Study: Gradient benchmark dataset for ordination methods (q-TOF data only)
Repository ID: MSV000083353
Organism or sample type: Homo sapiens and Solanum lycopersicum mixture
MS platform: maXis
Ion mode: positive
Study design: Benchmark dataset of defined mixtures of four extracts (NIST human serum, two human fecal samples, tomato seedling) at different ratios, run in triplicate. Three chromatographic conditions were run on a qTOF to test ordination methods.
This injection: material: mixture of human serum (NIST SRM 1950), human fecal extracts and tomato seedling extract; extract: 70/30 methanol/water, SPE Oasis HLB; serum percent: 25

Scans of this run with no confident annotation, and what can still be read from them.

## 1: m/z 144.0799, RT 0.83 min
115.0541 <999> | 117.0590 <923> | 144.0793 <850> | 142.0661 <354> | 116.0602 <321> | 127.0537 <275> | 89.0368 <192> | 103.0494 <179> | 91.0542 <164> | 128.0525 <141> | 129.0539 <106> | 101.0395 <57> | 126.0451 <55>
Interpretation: Composition C10H10N+; not identified further. This scan alone may not settle the call.

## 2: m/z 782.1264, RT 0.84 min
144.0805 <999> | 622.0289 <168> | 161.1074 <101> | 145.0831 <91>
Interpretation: Small ions: 161.1074 C10H13N2+, 144.0805 C10H10N+. No confident formula. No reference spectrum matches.

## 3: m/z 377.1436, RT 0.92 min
243.0867 <999> | 172.0839 <210> | 216.0773 <146> (C11H10N3O2+) | 335.1695 <120> | 243.0496 <84> | 244.0977 <84> | 319.1980 <77> | 337.2042 <66> | 353.1819 <61> | 159.0896 <58> | 144.0565 <54> | 239.0254 <52> | 187.0080 <51> | 301.1566 <51>
Interpretation: Tentatively Riboflavin, Cc1cc2nc3c(=O)[nH]c(=O)nc-3n(CC(O)C(O)C(O)CO)c2cc1C (C17H20N4O6, [M+H]+). Class: Pteridines and derivatives. This scan alone may not settle the call.
Structure candidates for C17H20N4O6 [M+H]+, most likely first: Riboflavin, Cc1cc2nc3c(=O)[nH]c(=O)nc-3n(CC(O)C(O)C(O)CO)c2cc1C: 54%; Cc1ccc2c(nc3c(=O)[nH]c(=O)nc-3n2CC(O)C(O)C(O)CO)c1C: 7%; none of these: 39%

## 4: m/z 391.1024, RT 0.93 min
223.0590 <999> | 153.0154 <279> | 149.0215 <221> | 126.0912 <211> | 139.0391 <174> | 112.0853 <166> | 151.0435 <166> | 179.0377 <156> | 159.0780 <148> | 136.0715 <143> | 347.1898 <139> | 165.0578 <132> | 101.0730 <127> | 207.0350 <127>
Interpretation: Small ions: 139.0391 C7H7O3+, 126.0912 C7H12NO+. No confident formula. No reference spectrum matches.

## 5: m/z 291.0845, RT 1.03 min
139.0387 <999> (C7H7O3+) | 123.0441 <778> (C7H7O2+) | 161.0603 <314> (C10H9O2+) | 147.0435 <272> (C9H7O2+) | 207.0623 <206> | 119.0517 <199> | 189.0564 <160> | 179.0685 <116> | 111.0453 <95> | 91.0528 <65> | 146.0622 <65> | 157.0860 <59> | 133.0657 <49> | 95.0395 <48>
Interpretation: Ion formula probably C15H15O6+. The call may need more than this one scan.

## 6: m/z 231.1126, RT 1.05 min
158.0971 <999> (C11H12N+ (loss of C2H3NO2)) | 143.0720 <803> (C10H9N+•) | 168.0781 <289> | 130.0647 <266> (C9H8N+ indolylmethyl (quinolinium)) | 144.0802 <216> (C10H10N+ (loss of C3H5NO2)) | 159.1005 <177> | 156.0783 <150> | 154.0676 <115> | 155.0728 <96> | 157.0828 <93> | 117.0673 <89> | 118.0628 <65> | 128.0639 <64> | 146.0703 <57>
Interpretation: Likely Tetrahydroharman-3-carboxylic acid, CC1NC(C(=O)O)Cc2c1[nH]c1ccccc21 (C13H14N2O2, [M+H]+). Class: Harmala alkaloids.
Structure candidates for C13H14N2O2 [M+H]+, most likely first: Tetrahydroharman-3-carboxylic acid, CC1NC(C(=O)O)Cc2c1[nH]c1ccccc21: 84%; none of these: 16%

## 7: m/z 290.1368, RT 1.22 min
168.1015 <999> (C9H14NO2+ (*C1CC2CCC(C1C(=O)O)N2C)) | 105.0338 <249> (C7H5O+ benzoyl) | 290.1363 <174> (precursor) | 150.0896 <159> | 169.1064 <96> | 272.1285 <85> (C16H18NO3+ (loss of H2O)) | 119.0508 <56> | 96.0800 <47> (C6H10N+) | 124.1060 <36> | 151.0839 <36> | 122.0931 <34>
Interpretation: Likely Benzoylecgonine, CN1C2CCC1C(C(=O)O)C(OC(=O)c1ccccc1)C2 (C16H19NO4, [M+H]+). Class: Benzene and substituted derivatives.
Structure candidates for C16H19NO4 [M+H]+, most likely first: Benzoylecgonine, CN1C2CCC1C(C(=O)O)C(OC(=O)c1ccccc1)C2: 89%; none of these: 11%

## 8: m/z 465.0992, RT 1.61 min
303.0493 <999> (C15H11O7+) | 304.0528 <176> | 340.9958 <101> | 395.0379 <81> (C20H11O9+ (loss of CH10O3)) | 377.0179 <69> | 131.0042 <62> | 336.1815 <56> | 325.0513 <52> | 328.9998 <50> | 345.9654 <49> | 159.1132 <48> | 208.1087 <46> | 358.9908 <46> | 222.1125 <45>
Interpretation: Composition C21H21O12+; not identified further. Class: Flavonoids. This scan alone may not settle the call.

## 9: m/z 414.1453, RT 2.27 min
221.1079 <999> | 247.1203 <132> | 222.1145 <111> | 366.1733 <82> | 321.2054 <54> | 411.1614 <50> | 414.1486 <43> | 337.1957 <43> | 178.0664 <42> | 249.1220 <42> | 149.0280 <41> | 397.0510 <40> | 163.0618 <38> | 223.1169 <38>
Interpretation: Likely formula C21H23N3O4S ([M+H]+, ion C21H24N3O4S+).

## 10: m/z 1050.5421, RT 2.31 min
1032.5345 <999> (C50H82NO21+ (loss of H2O)) | 1033.5400 <490> | 1034.5431 <208> | 576.3881 <42> | 1035.5638 <40> | 1032.3500 <31>
Interpretation: Ion formula probably C50H84NO22+. This ion alone may not settle the call.

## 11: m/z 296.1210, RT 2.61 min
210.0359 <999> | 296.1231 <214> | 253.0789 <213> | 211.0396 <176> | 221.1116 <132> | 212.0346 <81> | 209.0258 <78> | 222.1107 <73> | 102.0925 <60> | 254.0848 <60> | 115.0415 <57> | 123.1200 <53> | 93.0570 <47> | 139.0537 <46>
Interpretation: Composition C17H18N3S+; not identified further.

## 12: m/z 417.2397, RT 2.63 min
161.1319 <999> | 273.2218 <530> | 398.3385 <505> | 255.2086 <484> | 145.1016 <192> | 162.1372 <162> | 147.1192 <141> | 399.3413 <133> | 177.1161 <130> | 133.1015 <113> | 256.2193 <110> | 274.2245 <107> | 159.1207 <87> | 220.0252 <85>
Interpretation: Small ions: 161.1319 C12H17+, 145.1016 C11H13+, 133.1015 C10H13+. No confident formula. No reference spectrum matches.

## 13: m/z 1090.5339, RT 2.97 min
1030.5227 <999> (C50H80NO21+ (loss of C2H4O2)) | 1090.5477 <784> (precursor) | 1031.5271 <478> | 253.1948 <175> (C19H25+) | 1032.5343 <147> (C50H82NO21+ (loss of C2H2O2)) | 145.0484 <135> (C6H9O4+) | 271.2054 <92> (C19H27O+) | 149.0960 <83> (C10H13O+) | 394.3075 <62> | 365.2867 <62> | 412.3218 <54> (C27H42NO2+) | 472.3428 <47> (C29H46NO4+) | 163.0605 <45> (C6H11O5+) | 166.1227 <43> (C10H16NO+)
Interpretation: Likely formula C52H83NO23 ([M+H]+, ion C52H84NO23+).
Structure candidates for C52H83NO23 [M+H]+, most likely first: CC(=O)OC1CC(C)CNC12OC1CC3C4CC=C5CC(OC6OC(CO)C(OC7OC(CO)C(O)C(OC8OCC(O)C(O)C8O)C7OC7OC(CO)C(O)C(O)C7O)C(O)C6O)CCC5(C)C4CCC3(C)C1C2C (in silico): 20%; none of these: 80%

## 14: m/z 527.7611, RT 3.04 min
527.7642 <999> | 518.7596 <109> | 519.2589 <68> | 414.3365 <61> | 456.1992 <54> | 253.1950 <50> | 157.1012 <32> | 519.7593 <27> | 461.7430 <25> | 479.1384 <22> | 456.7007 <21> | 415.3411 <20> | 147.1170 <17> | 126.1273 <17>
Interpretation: Small ions: 157.1012 C12H13+, 147.1170 C11H15+, 126.1273 C8H16N+. No confident formula. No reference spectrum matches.

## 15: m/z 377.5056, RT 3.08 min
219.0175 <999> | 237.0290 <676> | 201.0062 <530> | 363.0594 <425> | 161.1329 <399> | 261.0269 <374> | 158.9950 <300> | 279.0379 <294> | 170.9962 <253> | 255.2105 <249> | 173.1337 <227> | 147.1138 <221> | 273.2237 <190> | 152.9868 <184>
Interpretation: Small ions: 161.1329 C12H17+. No confident formula. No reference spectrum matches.

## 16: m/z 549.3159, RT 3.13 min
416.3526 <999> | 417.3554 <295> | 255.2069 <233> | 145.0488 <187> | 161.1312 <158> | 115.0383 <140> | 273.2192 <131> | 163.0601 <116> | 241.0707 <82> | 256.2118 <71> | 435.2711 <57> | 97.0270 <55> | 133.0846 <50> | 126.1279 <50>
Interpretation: Small ions: 163.0601 C6H11O5+, 115.0383 C5H7O3+. No confident formula. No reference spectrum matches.

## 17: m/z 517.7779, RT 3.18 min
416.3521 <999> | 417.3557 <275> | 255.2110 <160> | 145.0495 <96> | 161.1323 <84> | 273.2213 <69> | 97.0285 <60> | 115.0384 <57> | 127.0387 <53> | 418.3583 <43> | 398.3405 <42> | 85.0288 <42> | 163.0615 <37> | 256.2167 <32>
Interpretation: Small ions: 161.1323 C12H17+, 145.0495 C6H9O4+, 127.0387 C6H7O3+, 115.0384 C5H7O3+, 97.0285 C5H5O2+. No confident formula. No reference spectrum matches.

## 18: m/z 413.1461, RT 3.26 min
367.1425 <999> (C24H19N2O2+ (loss of CH2O2)) | 413.1487 <850> (precursor) | 161.1323 <269> | 368.1496 <245> | 273.2209 <192> | 398.3390 <160> | 255.2103 <137> | 294.1143 <128> (C21H14N2+•) | 261.1006 <95> | 107.0485 <93> (C7H7O+) | 369.1451 <59> | 124.1130 <53> | 163.1116 <45> | 396.3291 <43>
Interpretation: Likely formula C25H20N2O4 ([M+H]+, ion C25H21N2O4+). This scan alone may not settle the call.

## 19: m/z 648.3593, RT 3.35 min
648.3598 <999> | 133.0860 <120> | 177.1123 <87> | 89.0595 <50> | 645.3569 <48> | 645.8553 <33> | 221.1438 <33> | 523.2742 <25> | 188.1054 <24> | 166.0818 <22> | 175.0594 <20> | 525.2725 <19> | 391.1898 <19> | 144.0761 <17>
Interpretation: Small ions: 144.0761 C5H10N3O2+, 133.0860 C6H13O3+, 89.0595 C4H9O2+. Commonly read as 133.0860 (polyethylene glycol unit), 89.0595 (polyethylene glycol unit), though other structures fit. No confident formula. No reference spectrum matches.

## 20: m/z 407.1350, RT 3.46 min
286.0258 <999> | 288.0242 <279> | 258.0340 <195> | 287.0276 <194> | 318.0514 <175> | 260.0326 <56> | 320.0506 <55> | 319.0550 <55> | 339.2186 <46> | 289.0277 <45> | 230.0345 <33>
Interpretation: Amlodipine metabolite M9, CCOC(=O)c1c(COCCN)nc(C)c(C(=O)OC)c1-c1ccccc1Cl; C20H23ClN2O5, [M+H]+. No standard was run. Much of the strong signal is not assigned to this ion.

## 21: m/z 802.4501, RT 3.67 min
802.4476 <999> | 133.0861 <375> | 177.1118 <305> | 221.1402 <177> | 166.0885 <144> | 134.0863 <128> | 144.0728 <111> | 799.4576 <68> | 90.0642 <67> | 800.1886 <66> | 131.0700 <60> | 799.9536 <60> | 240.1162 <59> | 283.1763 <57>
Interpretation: Small ions: 133.0861 C6H13O3+, 131.0700 C6H11O3+. Commonly read as 133.0861 (polyethylene glycol unit), though other structures fit. No confident formula. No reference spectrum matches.

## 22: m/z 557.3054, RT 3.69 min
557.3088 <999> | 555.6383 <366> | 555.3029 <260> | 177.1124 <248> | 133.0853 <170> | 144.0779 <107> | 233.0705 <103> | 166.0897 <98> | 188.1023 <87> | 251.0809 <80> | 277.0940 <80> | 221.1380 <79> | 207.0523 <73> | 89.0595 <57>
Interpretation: Ion formula probably C30H46NaO8+.

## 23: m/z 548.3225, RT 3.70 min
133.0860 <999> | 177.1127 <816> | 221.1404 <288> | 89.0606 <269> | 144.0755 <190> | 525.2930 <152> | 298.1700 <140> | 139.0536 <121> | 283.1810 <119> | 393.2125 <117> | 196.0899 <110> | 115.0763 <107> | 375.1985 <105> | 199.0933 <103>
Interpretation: Small ions: 133.0860 C6H13O3+. Commonly read as 133.0860 (polyethylene glycol unit), though other structures fit. No confident formula. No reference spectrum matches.

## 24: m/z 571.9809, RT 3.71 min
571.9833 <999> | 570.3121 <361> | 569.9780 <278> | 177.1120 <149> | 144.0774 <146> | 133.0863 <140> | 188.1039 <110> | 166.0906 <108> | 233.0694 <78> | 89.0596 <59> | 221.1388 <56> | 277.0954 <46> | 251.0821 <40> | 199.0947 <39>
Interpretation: Small ions: 133.0863 C6H13O3+, 89.0596 C4H9O2+. Commonly read as 133.0863 (polyethylene glycol unit), 89.0596 (polyethylene glycol unit), though other structures fit. No confident formula. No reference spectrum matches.

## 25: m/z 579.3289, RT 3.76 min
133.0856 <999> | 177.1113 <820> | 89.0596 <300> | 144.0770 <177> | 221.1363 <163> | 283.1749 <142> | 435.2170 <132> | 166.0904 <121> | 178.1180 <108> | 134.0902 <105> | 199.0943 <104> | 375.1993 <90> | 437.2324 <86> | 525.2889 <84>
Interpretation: Small ions: 133.0856 C6H13O3+, 89.0596 C4H9O2+. Commonly read as 133.0856 (polyethylene glycol unit), 89.0596 (polyethylene glycol unit), though other structures fit. No confident formula. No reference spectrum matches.

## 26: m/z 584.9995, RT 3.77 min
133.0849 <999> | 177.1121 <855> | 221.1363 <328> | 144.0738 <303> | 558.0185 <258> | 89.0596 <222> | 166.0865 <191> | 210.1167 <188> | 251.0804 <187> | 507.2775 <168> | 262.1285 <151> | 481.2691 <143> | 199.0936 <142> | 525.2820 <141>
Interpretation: Small ions: 166.0865 C9H12NO2+, 89.0596 C4H9O2+. Commonly read as 89.0596 (polyethylene glycol unit), though other structures fit. No confident formula. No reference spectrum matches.

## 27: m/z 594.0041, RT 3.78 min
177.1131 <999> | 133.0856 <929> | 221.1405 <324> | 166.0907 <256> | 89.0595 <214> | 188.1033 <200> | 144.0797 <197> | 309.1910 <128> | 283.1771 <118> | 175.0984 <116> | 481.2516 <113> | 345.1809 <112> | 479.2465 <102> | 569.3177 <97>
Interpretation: Small ions: 133.0856 C6H13O3+, 89.0595 C4H9O2+. Commonly read as 133.0856 (polyethylene glycol unit), 89.0595 (polyethylene glycol unit), though other structures fit. No confident formula. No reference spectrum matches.

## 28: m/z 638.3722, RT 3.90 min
133.0858 <999> (C6H13O3+) | 177.1106 <418> | 602.0238 <334> | 221.1397 <145> (C13H19NO2+•) | 89.0625 <105> | 603.0286 <73> | 159.0964 <73> | 325.0964 <68> | 329.1870 <67> | 617.9667 <66> | 339.1299 <64> | 131.0739 <63> | 102.0694 <62> | 145.0965 <59>
Interpretation: Ion formula probably C30H56NO13+. This scan alone may not settle the call.

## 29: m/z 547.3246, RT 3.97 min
299.1754 <999> (C18H23N2O2+) | 300.1808 <526> | 547.3313 <185> (precursor) | 423.2515 <167> (C27H35O4+) | 424.2543 <143> | 422.2462 <105> (C30H32NO+) | 301.1889 <99> | 298.1640 <76> | 299.1392 <68> (C17H19N2O3+) | 233.0707 <42> (C15H9N2O+) | 182.0847 <38> | 494.0018 <37> | 545.3382 <37> | 95.0535 <35>
Interpretation: Likely formula C32H42N4O4 ([M+H]+, ion C32H43N4O4+).
